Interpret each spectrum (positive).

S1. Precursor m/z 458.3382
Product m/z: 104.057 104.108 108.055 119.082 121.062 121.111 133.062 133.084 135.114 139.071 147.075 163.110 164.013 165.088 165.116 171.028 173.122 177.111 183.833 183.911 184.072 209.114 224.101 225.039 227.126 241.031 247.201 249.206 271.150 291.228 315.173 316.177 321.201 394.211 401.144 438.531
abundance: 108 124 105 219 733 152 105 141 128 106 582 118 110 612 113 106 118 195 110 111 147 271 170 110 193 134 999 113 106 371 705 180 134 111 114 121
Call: Fragments with one fitting formula: 147.075 C5H11N2O3+, 104.108 C5H14NO+. Formula: undetermined. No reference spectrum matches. Retention 6.9 min.

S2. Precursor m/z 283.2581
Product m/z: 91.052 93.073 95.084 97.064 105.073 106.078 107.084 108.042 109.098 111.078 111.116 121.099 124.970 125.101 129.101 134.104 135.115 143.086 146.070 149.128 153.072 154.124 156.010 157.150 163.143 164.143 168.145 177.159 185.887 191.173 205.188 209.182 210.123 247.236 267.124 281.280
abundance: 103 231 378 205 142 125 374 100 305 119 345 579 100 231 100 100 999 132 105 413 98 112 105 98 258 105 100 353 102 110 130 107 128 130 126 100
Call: Losses from the precursor: 2 H2O to 247.236. Formula: undetermined. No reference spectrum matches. Retention 7.1 min.

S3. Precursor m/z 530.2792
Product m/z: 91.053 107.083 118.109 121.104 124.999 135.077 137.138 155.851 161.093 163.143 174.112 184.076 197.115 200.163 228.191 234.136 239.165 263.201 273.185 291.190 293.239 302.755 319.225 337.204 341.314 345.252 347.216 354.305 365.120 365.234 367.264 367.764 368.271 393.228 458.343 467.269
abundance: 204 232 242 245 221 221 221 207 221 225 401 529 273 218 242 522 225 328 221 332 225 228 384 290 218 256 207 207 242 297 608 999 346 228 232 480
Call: Formula: undetermined. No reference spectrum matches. Retention 7.5 min.

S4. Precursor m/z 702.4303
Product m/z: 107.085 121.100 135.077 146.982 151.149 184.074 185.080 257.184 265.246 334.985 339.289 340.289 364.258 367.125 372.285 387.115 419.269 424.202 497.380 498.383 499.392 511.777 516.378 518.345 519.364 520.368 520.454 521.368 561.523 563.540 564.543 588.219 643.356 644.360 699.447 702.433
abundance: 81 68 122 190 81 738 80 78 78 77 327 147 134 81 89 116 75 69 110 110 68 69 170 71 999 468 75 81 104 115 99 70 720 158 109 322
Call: Ion C34H66NNaO10P+, likely [M+Na]+ of C34H66NO10P; structure open. A better scan would help confirm this. Retention 7.9 min.
Peak formulas, by exact mass: 702.433: C34H66NNaO10P+ (precursor); 643.356: C31H57NaO10P+ (C3H9N lost); 520.454: C29H62NO6+ (C5H4NaO4P lost); 419.269: C23H41NaO3P+; 387.115: C15H25NaO8P+; 372.285: C22H39NNaO2+; 151.149: C11H19+; 146.982: C2H5NaO4P+; 135.077: C7H12NaO+; 121.100: C9H13+; 107.085: C8H11+

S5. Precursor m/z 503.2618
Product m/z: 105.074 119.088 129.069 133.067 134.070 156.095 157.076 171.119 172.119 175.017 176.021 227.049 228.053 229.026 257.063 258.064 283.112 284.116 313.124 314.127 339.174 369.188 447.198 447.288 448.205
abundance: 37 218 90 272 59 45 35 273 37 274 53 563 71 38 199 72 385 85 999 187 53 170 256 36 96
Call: Losses from the precursor: C4H8 to 447.198. Fragments with one fitting formula: 129.069 C10H9+. Formula: undetermined. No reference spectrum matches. Retention 8.7 min.

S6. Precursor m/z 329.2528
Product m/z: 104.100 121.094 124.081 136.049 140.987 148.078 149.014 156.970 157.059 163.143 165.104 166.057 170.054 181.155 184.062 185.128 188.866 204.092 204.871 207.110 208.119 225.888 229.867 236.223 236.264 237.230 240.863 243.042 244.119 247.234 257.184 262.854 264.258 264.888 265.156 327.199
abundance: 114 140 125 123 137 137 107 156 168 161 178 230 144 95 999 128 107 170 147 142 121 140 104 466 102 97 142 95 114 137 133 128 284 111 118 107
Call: Fragments with one fitting formula: 163.143 C7H19N2O2+. Formula: undetermined. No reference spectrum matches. Retention 9.8 min.

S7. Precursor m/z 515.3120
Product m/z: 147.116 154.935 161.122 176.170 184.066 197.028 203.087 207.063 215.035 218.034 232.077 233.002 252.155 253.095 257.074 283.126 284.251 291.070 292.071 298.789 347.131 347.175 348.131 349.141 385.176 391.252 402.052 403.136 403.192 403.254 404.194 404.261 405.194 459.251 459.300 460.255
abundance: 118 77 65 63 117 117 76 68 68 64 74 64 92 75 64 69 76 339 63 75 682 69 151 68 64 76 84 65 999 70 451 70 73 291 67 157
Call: Losses from the precursor: C4H8 to 459.251. Fragments with one fitting formula: 147.116 C11H15+. Formula: undetermined. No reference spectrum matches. Retention 11.1 min.

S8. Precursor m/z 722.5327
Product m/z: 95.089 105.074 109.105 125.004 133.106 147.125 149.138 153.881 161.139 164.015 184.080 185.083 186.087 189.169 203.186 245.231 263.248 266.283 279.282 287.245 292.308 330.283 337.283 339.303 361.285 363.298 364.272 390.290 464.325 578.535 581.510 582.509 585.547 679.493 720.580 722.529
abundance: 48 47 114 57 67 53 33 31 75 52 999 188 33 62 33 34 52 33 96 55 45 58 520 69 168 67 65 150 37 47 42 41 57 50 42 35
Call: Fragments with one fitting formula: 161.139 C6H17N4O+, 147.125 C5H15N4O+. Formula: undetermined. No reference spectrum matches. Retention 12.5 min.

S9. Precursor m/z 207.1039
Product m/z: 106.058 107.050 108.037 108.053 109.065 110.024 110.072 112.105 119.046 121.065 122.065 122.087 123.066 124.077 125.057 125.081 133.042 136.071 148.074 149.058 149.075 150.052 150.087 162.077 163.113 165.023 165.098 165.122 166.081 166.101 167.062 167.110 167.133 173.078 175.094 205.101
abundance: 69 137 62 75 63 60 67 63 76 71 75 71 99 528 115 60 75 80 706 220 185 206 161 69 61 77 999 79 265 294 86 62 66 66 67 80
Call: Fragments with one fitting formula: 109.065 C7H9O+, 107.050 C7H7O+. Formula: undetermined. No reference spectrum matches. Retention 16.2 min.

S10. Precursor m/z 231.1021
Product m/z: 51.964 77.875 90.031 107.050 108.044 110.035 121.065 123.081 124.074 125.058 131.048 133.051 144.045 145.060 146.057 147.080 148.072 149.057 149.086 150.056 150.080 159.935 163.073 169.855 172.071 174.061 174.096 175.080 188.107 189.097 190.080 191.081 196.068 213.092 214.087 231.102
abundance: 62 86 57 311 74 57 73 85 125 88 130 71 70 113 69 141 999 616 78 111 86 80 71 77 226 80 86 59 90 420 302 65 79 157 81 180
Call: Losses from the precursor: H2O to 213.092. Fragments with one fitting formula: 123.081 C8H11O+, 121.065 C8H9O+. Formula: undetermined. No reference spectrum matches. Retention 16.2 min.

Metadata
Species: Homo sapiens
Acquired on: maXis
Run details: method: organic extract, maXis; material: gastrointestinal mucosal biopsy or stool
Data set: Human dataset
MassIVE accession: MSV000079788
